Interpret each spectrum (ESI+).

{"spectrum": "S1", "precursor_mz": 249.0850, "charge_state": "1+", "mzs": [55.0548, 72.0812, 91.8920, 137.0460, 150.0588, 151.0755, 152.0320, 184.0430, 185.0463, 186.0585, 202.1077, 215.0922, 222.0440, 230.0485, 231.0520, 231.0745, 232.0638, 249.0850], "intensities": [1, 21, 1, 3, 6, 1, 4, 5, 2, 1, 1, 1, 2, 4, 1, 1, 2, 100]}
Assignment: Tentatively PyroGlu-Pro, O=C1CCC(C(=O)N2CCCC2C(=O)O)N1 or a related isomer (C10H14N2O4, [M+Na]+). Likely class: Carboxylic acids and derivatives. Another ion of the same compound would help confirm this. It comes off at 0.6 min.
Peaks:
- m/z 55.0548 C4H7+
- m/z 72.0812 C4H10N+
- m/z 151.0755 C9H11O2+ (loss of CH3N2NaO2)
- m/z 152.0320 C5H7NNaO3+ (loss of C5H7NO)
- m/z 231.0745 C10H12N2NaO3+ (loss of H2O)
- m/z 249.0850 precursor

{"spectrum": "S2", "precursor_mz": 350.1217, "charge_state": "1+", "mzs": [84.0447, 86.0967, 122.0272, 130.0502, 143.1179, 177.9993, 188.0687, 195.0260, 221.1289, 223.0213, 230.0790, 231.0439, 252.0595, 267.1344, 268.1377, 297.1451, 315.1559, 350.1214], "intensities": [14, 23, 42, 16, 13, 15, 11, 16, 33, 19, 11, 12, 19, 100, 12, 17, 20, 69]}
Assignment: Ion formula probably C15H21NNaO7+. This scan alone may not settle the call. It comes off at 0.6 min.

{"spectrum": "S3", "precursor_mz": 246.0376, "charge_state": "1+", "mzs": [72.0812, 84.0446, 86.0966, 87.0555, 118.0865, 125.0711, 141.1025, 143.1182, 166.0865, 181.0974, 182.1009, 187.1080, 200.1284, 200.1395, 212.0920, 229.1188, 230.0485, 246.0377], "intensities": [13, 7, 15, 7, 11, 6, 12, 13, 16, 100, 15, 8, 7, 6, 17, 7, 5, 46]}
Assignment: Ion formula probably C10H9NNaO5+. Another ion of the same compound would help confirm this. Much of the strong signal is not assigned to this ion. It comes off at 0.6 min.

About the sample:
Organism or sample type: Mus musculus
MS platform: Q Exactive
Preparation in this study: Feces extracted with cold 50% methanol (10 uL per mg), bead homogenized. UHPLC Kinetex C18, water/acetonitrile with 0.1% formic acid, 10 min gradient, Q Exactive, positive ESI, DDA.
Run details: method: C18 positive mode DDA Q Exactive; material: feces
Study: Maternal Infant Mouse Antibiotics
Keywords: antibiotics, milk
MassIVE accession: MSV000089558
